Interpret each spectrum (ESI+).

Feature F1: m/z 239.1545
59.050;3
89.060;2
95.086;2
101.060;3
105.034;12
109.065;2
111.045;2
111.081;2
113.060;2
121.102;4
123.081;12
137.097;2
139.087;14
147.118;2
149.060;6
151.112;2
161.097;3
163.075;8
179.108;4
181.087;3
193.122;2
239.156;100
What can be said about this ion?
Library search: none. Formula: undetermined. Fragments with one fitting formula: 121.102 C9H13+, 59.050 C3H7O+. It comes off at 177 s.

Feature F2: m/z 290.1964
57.070;8 (C4H9+)
83.086;5 (C6H11+)
85.065;6 (C5H9O+)
93.070;7 (C7H9+)
95.086;12 (C7H11+)
97.065;17 (C6H9O+)
99.044;11 (C5H7O2+)
101.060;32 (C5H9O2+)
109.065;18 (C7H9O+)
109.101;5 (C8H13+)
111.044;15 (C6H7O2+)
111.081;7 (C7H11O+)
113.060;7 (C6H9O2+)
121.102;9 (C9H13+)
123.081;16
127.076;27 (C7H11O2+)
139.112;14 (C9H15O+)
167.107;19
169.086;100
227.128;21 (C12H19O4+ loss of C2H9NO)
237.112;7
251.177;5
Annotation?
Likely formula C14H24O5 ([M+NH4]+, ion C14H28NO5+). It comes off at 386 s.

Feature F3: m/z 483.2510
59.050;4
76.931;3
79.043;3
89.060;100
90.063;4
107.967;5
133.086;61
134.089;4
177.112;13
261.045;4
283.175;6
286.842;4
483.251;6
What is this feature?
Likely formula C30H36O4 ([M+Na]+, ion C30H36NaO4+). Another ion of the same compound would help confirm this. It comes off at 401 s.

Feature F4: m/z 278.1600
57.034;7 (C3H5O+)
59.049;6 (C3H7O+)
69.070;14 (C5H9+)
73.065;6 (C4H9O+)
79.055;6 (C6H7+)
95.086;7 (C7H11+)
97.065;100 (C6H9O+)
98.069;7
99.044;5 (C5H7O2+)
101.060;19 (C5H9O2+)
107.967;43
109.065;10 (C7H9O+)
111.044;7 (C6H7O2+)
113.060;6 (C6H9O2+)
115.076;96 (C6H11O2+)
123.081;21
125.060;40 (C7H9O2+)
149.023;7 (C8H5O3+)
165.092;10 (C10H13O2+)
169.086;8 (C9H13O3+)
185.082;5 (C9H13O4+ loss of C3H11NO2)
197.118;5 (C11H17O3+ loss of CH7NO3)
Which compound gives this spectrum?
Likely formula C12H20O6 ([M+NH4]+, ion C12H24NO6+). It comes off at 248 s.

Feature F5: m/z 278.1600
55.055;7 (C4H7+)
57.034;7 (C3H5O+)
59.050;6 (C3H7O+)
69.070;12 (C5H9+)
95.086;5 (C7H11+)
97.065;94 (C6H9O+)
98.069;5
99.044;6 (C5H7O2+)
101.060;12 (C5H9O2+)
107.967;93
109.065;9 (C7H9O+)
111.044;5 (C6H7O2+)
115.076;100 (C6H11O2+)
121.102;4 (C9H13+)
123.081;17
125.060;30 (C7H9O2+)
137.096;6 (C9H13O+)
149.024;7 (C8H5O3+)
165.091;11 (C10H13O2+)
169.086;9 (C9H13O3+)
214.922;4
236.021;4
Identity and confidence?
Likely formula C12H20O6 ([M+NH4]+, ion C12H24NO6+). It comes off at 298 s.

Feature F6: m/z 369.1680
95.085;10 (C7H11+)
97.065;16 (C6H9O+)
101.060;7 (C5H9O2+)
109.066;7 (C7H9O+)
115.075;10 (C6H11O2+)
121.101;7 (C9H13+)
123.042;7 (C5H8NaO2+)
123.081;20
137.059;11 (C6H10NaO2+)
148.086;7
161.021;9 (C7H6NaO3+)
169.086;6 (C9H13O3+)
176.848;6
181.086;13 (C10H13O3+)
188.081;25 (C10H13NaO2+•)
189.052;10 (C9H10NaO3+)
195.103;10 (C11H15O3+)
204.076;77 (C10H13NaO3+•)
205.083;23 (C10H14NaO3+)
209.078;9
369.168;100 (precursor)
What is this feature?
Ion formula probably C20H26NaO5+. It comes off at 273 s.
Possible structures for C20H26O5 [M+Na]+ (probability): Royleanonic acid, CC(C)C1=C(O)C2=C(C(=O)C1=O)C1(C(=O)O)CCCC(C)(C)C1CC2, p=0.14; not listed, p=0.86

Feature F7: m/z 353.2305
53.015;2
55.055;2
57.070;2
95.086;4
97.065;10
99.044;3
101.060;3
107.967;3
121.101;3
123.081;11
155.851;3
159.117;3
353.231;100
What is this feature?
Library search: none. Ranked ion formulas (unconfirmed): C18H34NaO5+ (80% of fragment height). Fragments with one fitting formula: 159.117 C12H15+, 121.101 C9H13+, 101.060 C5H9O2+, 97.065 C6H9O+, 95.086 C7H11+, 57.070 C4H9+, 55.055 C4H7+. It comes off at 281 s.

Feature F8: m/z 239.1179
89.060;16
100.112;2
118.065;8 (C8H8N+)
121.101;4
123.081;14
126.128;3
133.086;5
135.117;2
139.112;2
146.060;33 (C9H8NO+ loss of C6H7N)
147.068;30 (C9H9NO+•)
160.076;5 (C10H10NO+ loss of C5H5N)
161.097;2 (C11H13O+ loss of C4H2N2)
163.076;3
167.155;3
181.085;3
198.092;7 (C13H12NO+ loss of C2H3N)
211.123;8 (C14H15N2+ loss of CO)
222.091;3
224.096;5 (C14H12N2O+•)
225.102;5 (C14H13N2O+ loss of CH2)
239.118;100 (precursor)
Annotation?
Likely formula C15H14N2O ([M+H]+, ion C15H15N2O+). This scan alone may not settle the call. It comes off at 496 s.
Possible structures for C15H14N2O [M+H]+ (probability): 1-methyl-3-(pyridin-4-ylmethyl)-3H-indol-2-one, CN1C(=O)C(Cc2ccncc2)c2ccccc21, p=0.08; 1-methyl-3-(pyridin-3-ylmethyl)-3H-indol-2-one, CN1C(=O)C(Cc2cccnc2)c2ccccc21, p=0.03; not listed, p=0.89

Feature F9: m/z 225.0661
95.086;2
107.085;3
109.102;4
113.060;3
119.086;3
121.102;4
149.133;12
179.061;3
207.056;98 (C13H7N2O+ loss of H2O)
208.060;9
225.066;100 (precursor)
Which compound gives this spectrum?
[M+H]+ of C13H8N2O2; a weak lead is phenazine-1-carboxylic acid, O=C(O)c1cccc2nc3ccccc3nc12 or something close to it. This scan alone may not settle the call. It comes off at 234 s.
Possible structures for C13H8N2O2 [M+H]+ (probability): phenazine-1-carboxylic acid, O=C(O)c1cccc2nc3ccccc3nc12, p=0.33; not listed, p=0.67

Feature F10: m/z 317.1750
57.070;5 (C4H9+)
88.076;4
95.086;7 (C7H11+)
97.065;12 (C6H9O+)
99.044;9 (C5H7O2+)
101.060;6 (C5H9O2+)
106.086;9
113.060;5 (C6H9O2+)
115.075;6 (C6H11O2+)
123.080;5
137.097;5 (C9H13O+)
151.076;10 (C9H11O2+)
187.112;5 (C13H15O+)
193.087;14 (C11H13O3+)
193.122;7 (C12H17O2+)
211.112;5 (C15H15O+)
229.123;8 (C15H17O2+ loss of C4H8O2)
239.107;4 (C16H15O2+ loss of C3H10O2)
247.133;5 (C15H19O3+ loss of C4H6O)
257.117;8 (C16H17O3+ loss of C3H8O)
275.127;11
317.175;100 (precursor)
Identity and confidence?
Likely formula C19H24O4 ([M+H]+, ion C19H25O4+). It comes off at 306 s.

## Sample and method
Organism or sample type: Homo sapiens
Acquired on: Q Exactive
Preparation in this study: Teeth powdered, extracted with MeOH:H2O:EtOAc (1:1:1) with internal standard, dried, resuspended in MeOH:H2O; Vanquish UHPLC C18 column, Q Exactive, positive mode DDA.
Treatment: peroxymonosulfate bleaching
Material: tooth crown (enamel and dentin)
Method: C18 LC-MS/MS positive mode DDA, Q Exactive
Project: phase 3 300 human teeth samples
MassIVE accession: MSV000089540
